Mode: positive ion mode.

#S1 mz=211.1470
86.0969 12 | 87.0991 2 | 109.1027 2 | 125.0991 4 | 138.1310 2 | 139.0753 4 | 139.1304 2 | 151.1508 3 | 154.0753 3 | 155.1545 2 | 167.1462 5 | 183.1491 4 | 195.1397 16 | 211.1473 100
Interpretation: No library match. Formula: undetermined. It comes off at 221 s.

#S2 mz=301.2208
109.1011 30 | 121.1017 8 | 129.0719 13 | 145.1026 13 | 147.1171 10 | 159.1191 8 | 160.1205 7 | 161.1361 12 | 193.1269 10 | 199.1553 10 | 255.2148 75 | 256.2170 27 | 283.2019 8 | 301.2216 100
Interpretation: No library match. Formula: undetermined. Precursor loses CH2O2 to 255.2148. By mass alone: 109.1011 C8H13+. It comes off at 240 s.

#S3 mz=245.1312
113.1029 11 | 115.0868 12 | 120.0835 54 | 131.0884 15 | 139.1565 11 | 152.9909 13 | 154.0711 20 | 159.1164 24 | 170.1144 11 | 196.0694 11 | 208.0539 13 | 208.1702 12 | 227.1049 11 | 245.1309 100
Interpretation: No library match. Formula: undetermined. By mass alone: 115.0868 C5H11N2O+. It comes off at 232 s.

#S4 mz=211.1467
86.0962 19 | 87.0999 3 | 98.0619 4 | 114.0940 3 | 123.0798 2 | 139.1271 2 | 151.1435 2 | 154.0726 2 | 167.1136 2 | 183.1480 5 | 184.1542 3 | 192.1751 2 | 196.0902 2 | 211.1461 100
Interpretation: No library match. Formula: undetermined. It comes off at 247 s.

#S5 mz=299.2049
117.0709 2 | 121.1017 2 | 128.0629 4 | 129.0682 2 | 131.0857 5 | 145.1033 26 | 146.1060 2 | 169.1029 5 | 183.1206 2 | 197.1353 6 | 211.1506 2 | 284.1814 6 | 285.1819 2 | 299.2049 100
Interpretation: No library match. Formula candidates: C17H31O2S+ 0.08. By mass alone: 121.1017 C9H13+. It comes off at 224 s.

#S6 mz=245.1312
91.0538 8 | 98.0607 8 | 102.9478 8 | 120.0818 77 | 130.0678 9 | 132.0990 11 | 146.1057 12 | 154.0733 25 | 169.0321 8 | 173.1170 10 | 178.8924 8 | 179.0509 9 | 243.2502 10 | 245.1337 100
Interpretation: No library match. Formula: undetermined. By mass alone: 98.0607 C5H8NO+, 91.0538 C7H7+. It comes off at 215 s.

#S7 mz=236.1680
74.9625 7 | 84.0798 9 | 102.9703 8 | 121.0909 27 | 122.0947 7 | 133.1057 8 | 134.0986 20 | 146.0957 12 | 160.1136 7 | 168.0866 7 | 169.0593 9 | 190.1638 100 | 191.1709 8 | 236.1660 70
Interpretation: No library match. Formula: undetermined. It comes off at 236 s.

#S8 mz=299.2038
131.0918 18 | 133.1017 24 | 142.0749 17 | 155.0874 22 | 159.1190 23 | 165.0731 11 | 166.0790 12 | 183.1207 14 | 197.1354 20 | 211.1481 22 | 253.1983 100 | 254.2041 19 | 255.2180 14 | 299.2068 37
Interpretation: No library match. Formula candidates: C17H31O2S+ 0.20. Precursor loses CH2O2 to 253.1983. It comes off at 244 s.

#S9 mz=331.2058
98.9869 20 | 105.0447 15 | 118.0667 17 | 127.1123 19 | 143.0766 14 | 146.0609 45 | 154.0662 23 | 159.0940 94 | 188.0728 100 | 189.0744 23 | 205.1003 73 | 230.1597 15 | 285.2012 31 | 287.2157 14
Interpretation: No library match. Formula candidates: C16H31N2O3S+ 0.12. Precursor loses CO2 to 287.2157, CH2O2 to 285.2012. By mass alone: 127.1123 C8H15O+. It comes off at 224 s.

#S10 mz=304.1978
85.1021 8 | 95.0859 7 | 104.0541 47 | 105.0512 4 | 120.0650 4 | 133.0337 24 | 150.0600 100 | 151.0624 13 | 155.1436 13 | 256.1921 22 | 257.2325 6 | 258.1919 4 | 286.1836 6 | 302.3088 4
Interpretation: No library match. Formula: undetermined. By mass alone: 155.1436 C10H19O+, 95.0859 C7H11+, 85.1021 C6H13+. It comes off at 246 s.

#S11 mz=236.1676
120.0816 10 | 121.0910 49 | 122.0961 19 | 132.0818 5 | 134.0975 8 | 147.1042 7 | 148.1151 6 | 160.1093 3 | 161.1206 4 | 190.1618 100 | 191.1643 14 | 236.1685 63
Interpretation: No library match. Formula: undetermined. Precursor loses CH2O2 to 190.1618. It comes off at 235 s.

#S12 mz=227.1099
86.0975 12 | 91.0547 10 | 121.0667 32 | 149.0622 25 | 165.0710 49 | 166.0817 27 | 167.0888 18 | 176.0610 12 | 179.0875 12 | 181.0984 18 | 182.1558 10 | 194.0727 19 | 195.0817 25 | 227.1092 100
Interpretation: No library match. Formula: undetermined. Precursor loses C2H4O2 to 167.0888, C6H6 to 149.0622. By mass alone: 91.0547 C7H7+. It comes off at 232 s.

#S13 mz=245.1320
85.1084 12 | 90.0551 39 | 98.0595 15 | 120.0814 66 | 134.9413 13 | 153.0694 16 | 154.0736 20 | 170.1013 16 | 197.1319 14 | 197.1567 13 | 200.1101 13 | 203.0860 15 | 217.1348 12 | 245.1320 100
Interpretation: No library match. Formula candidates: C11H21N2O2S+ 0.33. Precursor loses CH3NO to 200.1101. By mass alone: 90.0551 C3H8NO2+. It comes off at 223 s.

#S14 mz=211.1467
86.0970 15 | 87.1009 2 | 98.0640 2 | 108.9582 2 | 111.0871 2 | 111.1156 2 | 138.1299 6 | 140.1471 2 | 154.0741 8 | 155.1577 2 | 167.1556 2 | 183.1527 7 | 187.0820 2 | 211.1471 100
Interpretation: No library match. Formula: undetermined. Precursor loses CO2 to 167.1556. It comes off at 249 s.

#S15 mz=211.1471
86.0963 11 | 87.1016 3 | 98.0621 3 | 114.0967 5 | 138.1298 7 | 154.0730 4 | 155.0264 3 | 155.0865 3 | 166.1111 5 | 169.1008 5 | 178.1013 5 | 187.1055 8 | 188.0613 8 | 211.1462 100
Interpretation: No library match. Formula: undetermined. Precursor loses C3H6 to 169.1008. By mass alone: 169.1008 C13H13+. It comes off at 225 s.

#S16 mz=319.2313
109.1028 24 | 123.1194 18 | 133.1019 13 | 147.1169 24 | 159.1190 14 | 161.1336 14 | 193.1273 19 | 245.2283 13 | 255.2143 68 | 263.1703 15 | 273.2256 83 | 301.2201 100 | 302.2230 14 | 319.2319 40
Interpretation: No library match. Formula candidates: C17H35O3S+ 0.69. Top candidate: [M+H]+ of C17H34O3S. Assuming C17H35O3S+: fragments: 301.2201 C17H33O2S+, 273.2256 C16H33OS+, 255.2143 C16H31S+, 245.2283 C15H33S+, 159.1190 C9H19S+, 147.1169 C11H15+, 133.1019 C10H13+. Precursor loses H2O to 301.2201, CH2O2 to 273.2256, CH2O2 + H2O to 255.2143. It comes off at 216 s.

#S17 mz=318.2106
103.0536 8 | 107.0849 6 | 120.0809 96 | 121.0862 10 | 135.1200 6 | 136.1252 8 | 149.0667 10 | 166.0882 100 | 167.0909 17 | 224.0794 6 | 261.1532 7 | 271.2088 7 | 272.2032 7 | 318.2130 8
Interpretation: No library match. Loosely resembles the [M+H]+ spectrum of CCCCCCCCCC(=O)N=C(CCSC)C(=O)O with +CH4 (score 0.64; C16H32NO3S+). Formula candidates: C16H32NO3S+ 0.54. Top candidate: [M+H]+ of C16H31NO3S. Assuming C16H32NO3S+: main product ions: 272.2032 C15H30NOS+, 166.0882 C6H16NO2S+, 120.0809 C8H10N+, 107.0849 C8H11+, 103.0536 C8H7+. It comes off at 249 s.

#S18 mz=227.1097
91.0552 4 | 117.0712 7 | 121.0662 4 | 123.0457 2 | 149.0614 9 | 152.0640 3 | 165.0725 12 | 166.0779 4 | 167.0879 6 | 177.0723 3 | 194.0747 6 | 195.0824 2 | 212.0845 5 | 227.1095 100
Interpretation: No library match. Formula: undetermined. Precursor loses CH4O to 195.0824, C2H4O2 to 167.0879, C6H6 to 149.0614. It comes off at 234 s.

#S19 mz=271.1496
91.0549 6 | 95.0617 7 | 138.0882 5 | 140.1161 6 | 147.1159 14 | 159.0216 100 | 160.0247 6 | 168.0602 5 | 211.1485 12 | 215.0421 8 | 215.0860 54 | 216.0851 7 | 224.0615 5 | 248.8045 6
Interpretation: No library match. Formula candidates: C21H19+ 0.47. Precursor loses C4H8 to 215.0860. By mass alone: 91.0549 C7H7+. It comes off at 213 s.

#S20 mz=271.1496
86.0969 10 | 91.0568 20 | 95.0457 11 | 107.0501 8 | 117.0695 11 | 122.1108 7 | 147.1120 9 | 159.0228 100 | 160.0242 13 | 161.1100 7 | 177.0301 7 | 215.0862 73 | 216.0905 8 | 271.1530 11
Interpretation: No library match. Formula candidates: C21H19+ 0.14. Precursor loses C4H8 to 215.0862. By mass alone: 147.1120 C6H15N2O2+, 117.0695 C9H9+, 86.0969 C5H12N+. It comes off at 214 s.

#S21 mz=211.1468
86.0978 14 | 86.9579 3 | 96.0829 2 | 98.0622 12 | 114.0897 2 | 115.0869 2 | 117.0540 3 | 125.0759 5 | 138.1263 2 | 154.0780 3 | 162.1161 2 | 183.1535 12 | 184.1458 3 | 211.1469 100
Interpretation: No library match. Formula: undetermined. It comes off at 248 s.

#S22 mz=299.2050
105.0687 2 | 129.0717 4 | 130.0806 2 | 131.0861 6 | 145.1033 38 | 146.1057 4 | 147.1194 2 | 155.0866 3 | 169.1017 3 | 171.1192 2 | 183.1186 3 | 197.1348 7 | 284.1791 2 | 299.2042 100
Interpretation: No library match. Formula candidates: C17H31O2S+ 0.14. It comes off at 222 s.

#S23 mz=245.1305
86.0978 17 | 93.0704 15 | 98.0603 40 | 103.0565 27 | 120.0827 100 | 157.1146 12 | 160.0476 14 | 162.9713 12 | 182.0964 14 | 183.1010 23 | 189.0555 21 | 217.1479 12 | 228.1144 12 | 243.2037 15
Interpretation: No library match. Formula: undetermined. By mass alone: 98.0603 C5H8NO+, 93.0704 C7H9+. It comes off at 242 s.

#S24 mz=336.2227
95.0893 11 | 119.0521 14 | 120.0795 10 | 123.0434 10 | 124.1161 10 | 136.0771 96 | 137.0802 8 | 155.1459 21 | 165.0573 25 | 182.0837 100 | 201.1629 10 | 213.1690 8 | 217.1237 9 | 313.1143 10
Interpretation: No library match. Formula: undetermined. It comes off at 227 s.

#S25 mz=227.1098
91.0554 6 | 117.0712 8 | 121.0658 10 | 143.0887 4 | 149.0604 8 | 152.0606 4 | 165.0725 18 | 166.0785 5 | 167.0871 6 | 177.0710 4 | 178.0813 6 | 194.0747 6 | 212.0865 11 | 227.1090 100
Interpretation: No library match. Formula: undetermined. Precursor loses C2H4O2 to 167.0871. It comes off at 232 s.

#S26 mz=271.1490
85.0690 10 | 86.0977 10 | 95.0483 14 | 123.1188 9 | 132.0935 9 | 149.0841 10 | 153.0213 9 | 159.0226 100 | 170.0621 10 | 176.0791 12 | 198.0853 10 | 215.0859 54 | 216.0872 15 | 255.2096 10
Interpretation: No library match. Formula: undetermined. Precursor loses C4H8 to 215.0859. It comes off at 216 s.

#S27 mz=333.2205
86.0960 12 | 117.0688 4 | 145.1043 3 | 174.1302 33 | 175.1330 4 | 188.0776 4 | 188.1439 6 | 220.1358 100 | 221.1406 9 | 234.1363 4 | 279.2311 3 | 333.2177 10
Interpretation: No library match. Formula candidates: C16H33N2O3S+ 0.16. By mass alone: 86.0960 C5H12N+. It comes off at 221 s.

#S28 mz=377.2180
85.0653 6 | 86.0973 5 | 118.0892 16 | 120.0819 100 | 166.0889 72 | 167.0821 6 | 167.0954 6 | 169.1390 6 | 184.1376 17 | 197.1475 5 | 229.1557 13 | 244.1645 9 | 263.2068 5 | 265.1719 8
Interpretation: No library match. Formula: undetermined. By mass alone: 86.0973 C5H12N+, 85.0653 C5H9O+. It comes off at 216 s.

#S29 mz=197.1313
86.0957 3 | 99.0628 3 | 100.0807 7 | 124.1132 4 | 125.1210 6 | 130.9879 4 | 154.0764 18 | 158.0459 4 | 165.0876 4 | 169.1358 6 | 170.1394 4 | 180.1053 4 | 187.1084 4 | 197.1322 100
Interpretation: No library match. Formula: undetermined. Precursor loses NH3 to 180.1053, CO to 169.1358. It comes off at 227 s.

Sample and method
Mass spectrometer: maXis
Run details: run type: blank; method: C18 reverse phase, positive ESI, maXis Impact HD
Dataset: HMP cultures full set
MassIVE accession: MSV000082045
